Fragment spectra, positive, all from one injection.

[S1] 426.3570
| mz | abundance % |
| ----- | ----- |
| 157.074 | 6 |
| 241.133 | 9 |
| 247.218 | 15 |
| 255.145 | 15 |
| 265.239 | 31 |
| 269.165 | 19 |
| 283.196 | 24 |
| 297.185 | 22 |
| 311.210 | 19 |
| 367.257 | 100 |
Ion formula probably C25H48NO4+. This scan alone may not settle the call. RT = 7.5 min

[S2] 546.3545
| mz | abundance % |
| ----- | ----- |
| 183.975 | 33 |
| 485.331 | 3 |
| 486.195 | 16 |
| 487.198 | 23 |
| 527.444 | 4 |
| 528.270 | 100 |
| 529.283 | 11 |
The ion is C28H53NO7P+. This scan alone may not settle the call. Much of the strong signal is not assigned to this ion. RT = 7.5 min

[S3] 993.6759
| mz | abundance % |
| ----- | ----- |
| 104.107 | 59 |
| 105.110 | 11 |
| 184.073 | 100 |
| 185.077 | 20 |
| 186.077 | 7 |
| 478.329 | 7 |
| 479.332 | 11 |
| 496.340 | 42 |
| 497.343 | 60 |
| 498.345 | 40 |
Ion formula probably C48H101N2O14P2+. The selected precursor is its M+2 isotope peak. RT = 7.5 min

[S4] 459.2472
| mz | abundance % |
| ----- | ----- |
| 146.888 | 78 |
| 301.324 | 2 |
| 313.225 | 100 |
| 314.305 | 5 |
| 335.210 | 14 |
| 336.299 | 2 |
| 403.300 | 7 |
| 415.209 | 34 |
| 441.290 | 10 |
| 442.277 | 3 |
Ion formula probably C21H41NaO7P+. This scan alone may not settle the call. RT = 7.6 min

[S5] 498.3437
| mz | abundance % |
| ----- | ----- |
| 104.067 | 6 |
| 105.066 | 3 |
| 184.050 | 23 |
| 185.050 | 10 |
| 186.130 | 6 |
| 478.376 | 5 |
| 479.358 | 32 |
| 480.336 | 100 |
Ion formula probably C27H48NO7+. This scan alone may not settle the call. RT = 7.7 min

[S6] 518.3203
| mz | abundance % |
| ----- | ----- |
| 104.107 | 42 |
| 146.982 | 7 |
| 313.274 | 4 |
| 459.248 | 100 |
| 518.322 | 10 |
Probably LPC 16:0, C24H50NO7P, as [M+Na]+. RT = 7.7 min.
Peak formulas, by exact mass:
- m/z 518.322 C24H50NNaO7P+ (precursor)
- m/z 459.248 C21H41NaO7P+ loss of C3H9N
- m/z 313.274 C19H37O3+
- m/z 146.982 C2H5NaO4P+
- m/z 104.107 C5H14NO+

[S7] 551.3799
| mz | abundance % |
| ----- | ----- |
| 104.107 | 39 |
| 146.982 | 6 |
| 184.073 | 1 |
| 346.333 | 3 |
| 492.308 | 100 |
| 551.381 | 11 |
Precursor loses C3H9N to 492.308. Fragments with one fitting formula: 104.107 C5H14NO+. Commonly read as 104.107 (choline), though other structures fit. Formula: undetermined. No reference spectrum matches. RT = 7.7 min

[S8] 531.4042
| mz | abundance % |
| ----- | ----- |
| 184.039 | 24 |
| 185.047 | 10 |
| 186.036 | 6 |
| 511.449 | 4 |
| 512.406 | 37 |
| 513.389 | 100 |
Ion formula probably C33H55O5+. This scan alone may not settle the call. RT = 7.7 min

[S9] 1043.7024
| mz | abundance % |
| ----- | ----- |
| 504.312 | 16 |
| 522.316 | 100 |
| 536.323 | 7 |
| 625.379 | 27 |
The ion is C52H105N2O14P2+. This scan alone may not settle the call. Much of the strong signal is not assigned to this ion. RT = 7.8 min

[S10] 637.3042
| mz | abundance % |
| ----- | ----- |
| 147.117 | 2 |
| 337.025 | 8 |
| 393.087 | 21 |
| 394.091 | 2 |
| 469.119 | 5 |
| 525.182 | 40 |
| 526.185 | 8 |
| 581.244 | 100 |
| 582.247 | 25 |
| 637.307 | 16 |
Ion formula probably C33H51O8P2+. RT = 7.8 min.
Peak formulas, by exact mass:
- m/z 637.307 C33H51O8P2+ (precursor)
- m/z 581.244 C29H43O8P2+ loss of C4H8
- m/z 525.182 C25H35O8P2+ loss of C8H16
- m/z 469.119 C21H27O8P2+ loss of C12H24
- m/z 393.087 C15H23O8P2+
Possible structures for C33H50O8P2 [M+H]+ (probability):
- CC(C)(C)c1ccc(OP2(=O)OCC3(CO2)COP(=O)(Oc2ccc(C(C)(C)C)cc2C(C)(C)C)OC3)c(C(C)(C)C)c1: 0.47
- none of these: 0.53

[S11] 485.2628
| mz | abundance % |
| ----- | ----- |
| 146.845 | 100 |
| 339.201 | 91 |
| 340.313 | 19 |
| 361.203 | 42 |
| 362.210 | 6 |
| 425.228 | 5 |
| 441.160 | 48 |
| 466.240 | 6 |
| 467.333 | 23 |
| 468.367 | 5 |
The ion is C23H43NaO7P+. This scan alone may not settle the call. RT = 7.8 min

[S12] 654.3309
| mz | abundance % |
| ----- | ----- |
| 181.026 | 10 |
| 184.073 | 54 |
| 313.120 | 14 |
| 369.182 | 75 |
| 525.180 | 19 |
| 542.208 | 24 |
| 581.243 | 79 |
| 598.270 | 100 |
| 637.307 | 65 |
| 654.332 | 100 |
Ion formula probably C33H54NO8P2+. This scan alone may not settle the call. RT = 7.9 min.
Peak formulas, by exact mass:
- m/z 654.332 C33H54NO8P2+ (precursor)
- m/z 637.307 C33H51O8P2+ loss of NH3
- m/z 598.270 C29H46NO8P2+ loss of C4H8
- m/z 581.243 C29H43O8P2+ loss of C4H11N
- m/z 542.208 C25H38NO8P2+ loss of C8H16
- m/z 525.180 C25H35O8P2+ loss of C8H19N
- m/z 369.182 C19H30O5P+
- m/z 313.120 C15H22O5P+
- m/z 184.073 C5H15NO4P+
- m/z 181.026 C5H10O5P+

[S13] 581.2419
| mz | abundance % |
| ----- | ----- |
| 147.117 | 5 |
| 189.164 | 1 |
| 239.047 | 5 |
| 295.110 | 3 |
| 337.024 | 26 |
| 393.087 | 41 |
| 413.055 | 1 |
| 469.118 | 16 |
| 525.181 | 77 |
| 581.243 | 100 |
Precursor loses C4H8 to 525.181. Fragments with one fitting formula: 147.117 C11H15+. Formula: undetermined. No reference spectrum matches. RT = 7.9 min

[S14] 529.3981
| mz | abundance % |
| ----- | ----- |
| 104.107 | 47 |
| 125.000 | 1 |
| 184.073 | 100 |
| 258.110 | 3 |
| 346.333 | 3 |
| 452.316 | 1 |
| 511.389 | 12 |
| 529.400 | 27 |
Precursor loses H2O to 511.389. Candidate ion formulas, none certain: C32H53N2O4+ (89% of fragment height); C25H58N2O7P+ (96% of fragment height). The first would be C32H52N2O4 as [M+H]+. Under C32H53N2O4+: fragment formulas: 511.389 C32H51N2O3+, 104.107 C5H14NO+. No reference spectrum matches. RT = 8.0 min

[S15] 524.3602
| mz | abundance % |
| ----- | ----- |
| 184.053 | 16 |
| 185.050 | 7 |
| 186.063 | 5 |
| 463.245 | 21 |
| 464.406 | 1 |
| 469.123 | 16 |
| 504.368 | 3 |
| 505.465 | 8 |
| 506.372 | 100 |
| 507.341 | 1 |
Ion formula probably C26H53NO7P+. The selected precursor is its M+2 isotope peak. RT = 8.1 min

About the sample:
Mass spectrometer: LTQ Velos ETD
Run details: run type: pooled QC; method: LC-MS/MS lipidomics positive mode
Data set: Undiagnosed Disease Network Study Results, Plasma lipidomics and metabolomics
